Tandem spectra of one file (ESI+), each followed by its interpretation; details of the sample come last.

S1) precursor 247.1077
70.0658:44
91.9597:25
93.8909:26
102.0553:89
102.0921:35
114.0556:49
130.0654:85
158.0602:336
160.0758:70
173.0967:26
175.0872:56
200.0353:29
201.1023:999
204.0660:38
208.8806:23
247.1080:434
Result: Likely formula C13H14N2O3 ([M+H]+, ion C13H15N2O3+). Estimated probability 0.86. Elutes at 5.0 min.
Assigned peaks: 70.0658 = C4H8N+; 102.0553 = C4H8NO2+; 114.0556 = C5H8NO2+; 130.0654 = C9H8N+; 158.0602 = C10H8NO+; 160.0758 = C10H10NO+; 175.0872 = C10H11N2O+; 201.1023 = C12H13N2O+; 247.1080 = precursor

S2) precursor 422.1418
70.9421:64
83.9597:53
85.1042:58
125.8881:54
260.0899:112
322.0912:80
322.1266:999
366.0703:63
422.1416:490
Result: Mass differences fit C6H10O5 to 260.0899. Tentative formulas, best first: C18H25NNaO9+, score 0.14. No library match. Elutes at 4.9 min.

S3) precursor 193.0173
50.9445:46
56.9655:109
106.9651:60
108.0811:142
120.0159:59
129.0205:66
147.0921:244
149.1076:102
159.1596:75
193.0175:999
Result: Formula: undetermined. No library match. Elutes at 4.8 min.

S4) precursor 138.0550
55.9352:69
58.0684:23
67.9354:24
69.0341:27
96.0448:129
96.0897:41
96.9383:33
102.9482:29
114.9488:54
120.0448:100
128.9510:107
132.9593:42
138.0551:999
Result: The ion is C7H8NO2+. Elutes at 5.2 min.

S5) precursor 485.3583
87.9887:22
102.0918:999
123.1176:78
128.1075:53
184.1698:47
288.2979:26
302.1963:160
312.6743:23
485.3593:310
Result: Likely CC1(C)CC(OC(=O)CCC(=O)OC2CC(C)(C)N(CCO)C(C)(C)C2)CC(C)(C)N1CCO (C26H48N2O6, [M+H]+). Estimated probability 0.72. Elutes at 5.3 min.
Chance of each structure for C26H48N2O6 [M+H]+: CC1(C)CC(OC(=O)CCC(=O)OC2CC(C)(C)N(CCO)C(C)(C)C2)CC(C)(C)N1CCO (72%); CCON1C(C)(C)CC(OC(=O)CCC(=O)OC2CC(C)(C)N(OCC)C(C)(C)C2)CC1(C)C (4%); other (24%)
Assigned peaks: 102.0918 = C5H12NO+; 123.1176 = C9H15+; 128.1075 = C7H14NO+; 184.1698 = C11H22NO+; 485.3593 = precursor

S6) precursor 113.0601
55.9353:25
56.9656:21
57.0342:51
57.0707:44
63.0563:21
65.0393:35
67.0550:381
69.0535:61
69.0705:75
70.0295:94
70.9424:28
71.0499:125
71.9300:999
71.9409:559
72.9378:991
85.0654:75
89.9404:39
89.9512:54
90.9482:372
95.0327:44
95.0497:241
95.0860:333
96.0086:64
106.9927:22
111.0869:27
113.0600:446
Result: Likely formula C6H8O2 ([M+H]+, ion C6H9O2+). Some main peaks are unassigned, so the spectrum may be mixed. Elutes at 4.7 min.

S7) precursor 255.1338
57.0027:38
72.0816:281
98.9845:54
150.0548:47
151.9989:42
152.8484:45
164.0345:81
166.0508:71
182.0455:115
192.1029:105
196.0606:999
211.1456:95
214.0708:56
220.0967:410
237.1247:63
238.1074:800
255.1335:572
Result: Likely formula C12H18N2O4 ([M+H]+, ion C12H19N2O4+). Estimated probability 0.90. Elutes at 5.3 min.
Assigned peaks: 72.0816 = C4H10N+; 150.0548 = C8H8NO2+; 166.0508 = C8H8NO3+; 182.0455 = C8H8NO4+; 192.1029 = C11H14NO2+; 196.0606 = C9H10NO4+; 211.1456 = C11H19N2O2+; 237.1247 = C12H17N2O3+; 238.1074 = C12H16NO4+; 255.1335 = precursor

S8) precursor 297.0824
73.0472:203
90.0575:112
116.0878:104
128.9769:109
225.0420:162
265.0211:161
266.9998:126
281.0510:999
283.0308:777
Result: Likely iron adduct ion: FeC10H25O4S+. Estimated probability 0.68. Elutes at 4.7 min.

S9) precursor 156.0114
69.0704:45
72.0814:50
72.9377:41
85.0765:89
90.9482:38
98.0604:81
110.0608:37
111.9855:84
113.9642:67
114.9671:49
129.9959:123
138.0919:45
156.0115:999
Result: The ion is C6H6NO2S+. A better scan would help confirm this. Elutes at 4.5 min.

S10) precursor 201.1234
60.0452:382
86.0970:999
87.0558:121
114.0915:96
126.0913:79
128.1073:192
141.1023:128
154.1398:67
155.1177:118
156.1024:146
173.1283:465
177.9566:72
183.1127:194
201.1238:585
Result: Likely formula C9H16N2O3 ([M+H]+, ion C9H17N2O3+). Estimated probability 0.89. Elutes at 5.0 min.
Chance of each structure: CC(C)CC1N=C(O)C(CO)N=C1O as [M+H]+ (30%); Cyclo-(Ile-Ser), CCC(C)C1NC(=O)C(CO)NC1=O as [M+H]+ (14%); Serylleucine, CC(C)CC(NC(=O)C(N)CO)C(=O)O as [M+H-H2O]+ (5%); other (51%)
Assigned peaks: 60.0452 = C2H6NO+; 86.0970 = C5H12N+; 87.0558 = C3H7N2O+; 114.0915 = C6H12NO+; 126.0913 = C7H12NO+; 128.1073 = C7H14NO+; 141.1023 = C7H13N2O+; 155.1177 = C8H15N2O+; 156.1024 = C8H14NO2+; 173.1283 = C8H17N2O2+; 183.1127 = C9H15N2O2+; 201.1238 = precursor

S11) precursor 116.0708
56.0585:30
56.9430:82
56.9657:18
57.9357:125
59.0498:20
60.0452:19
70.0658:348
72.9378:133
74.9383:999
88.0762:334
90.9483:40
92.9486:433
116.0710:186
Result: Best ion formula, uncertain: C5H10NO2+. May be an in-source fragment. Some main peaks are unassigned, so the spectrum may be mixed. Elutes at 4.6 min.

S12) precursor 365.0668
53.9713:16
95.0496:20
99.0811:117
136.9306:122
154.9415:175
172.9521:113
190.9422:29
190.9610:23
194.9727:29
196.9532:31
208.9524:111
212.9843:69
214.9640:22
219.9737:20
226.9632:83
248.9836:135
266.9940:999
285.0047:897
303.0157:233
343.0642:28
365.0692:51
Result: By mass alone: 99.0811 C6H11O+. Tentative formulas, best first: C15H18NaO7S+, score 0.16. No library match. Elutes at 5.0 min.

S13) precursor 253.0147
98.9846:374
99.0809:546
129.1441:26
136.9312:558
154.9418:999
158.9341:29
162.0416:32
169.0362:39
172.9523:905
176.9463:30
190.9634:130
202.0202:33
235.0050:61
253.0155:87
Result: Likely inorganic or metal-containing ion. Estimated probability 0.65. Elutes at 5.0 min.

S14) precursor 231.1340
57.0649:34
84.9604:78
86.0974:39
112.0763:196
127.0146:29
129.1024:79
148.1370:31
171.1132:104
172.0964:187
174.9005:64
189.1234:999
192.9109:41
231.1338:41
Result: Likely formula C10H18N2O4 ([M+H]+, ion C10H19N2O4+). Estimated probability 0.88. Elutes at 5.3 min.
Chance of each structure for C10H18N2O4 [M+H]+: N,N'-Diacetyl-lysine, CC(=O)NCCCCC(NC(C)=O)C(=O)O (11%); CC(=O)NCCCCCNC(=O)CC(=O)O (in silico) (7%); other (82%)
Assigned peaks: 112.0763 = C6H10NO+; 129.1024 = C6H13N2O+; 171.1132 = C8H15N2O2+; 189.1234 = C8H17N2O3+; 231.1338 = precursor

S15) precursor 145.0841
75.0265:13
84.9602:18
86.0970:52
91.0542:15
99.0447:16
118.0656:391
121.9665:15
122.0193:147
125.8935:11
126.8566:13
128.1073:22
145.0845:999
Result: Formula: undetermined. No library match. Elutes at 4.9 min.

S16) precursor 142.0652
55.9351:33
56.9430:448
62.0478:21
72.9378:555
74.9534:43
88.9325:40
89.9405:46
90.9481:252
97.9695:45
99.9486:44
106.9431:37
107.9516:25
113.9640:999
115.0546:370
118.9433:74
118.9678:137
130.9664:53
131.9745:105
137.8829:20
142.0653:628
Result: The ion is C10H8N+. Another ion of the same compound would help confirm this. Some main peaks are unassigned, so the spectrum may be mixed. Elutes at 4.9 min.

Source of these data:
Species: Caenorhabditis elegans
Instrument: Q Exactive HF
Study design: Comparative metabolomics of C. elegans mutants lacking lysosome-related organelles (glo-1) or carboxylesterases (cest genes) against wild type, to find which modular ascarosides and glucosides depend on them. Worm body (endo) and spent medium (exo) extracts were analysed.
Material: worm body (endo-metabolome)
Method: MS2 acquisition: top5
Genotype: glo-1 null mutant
Study: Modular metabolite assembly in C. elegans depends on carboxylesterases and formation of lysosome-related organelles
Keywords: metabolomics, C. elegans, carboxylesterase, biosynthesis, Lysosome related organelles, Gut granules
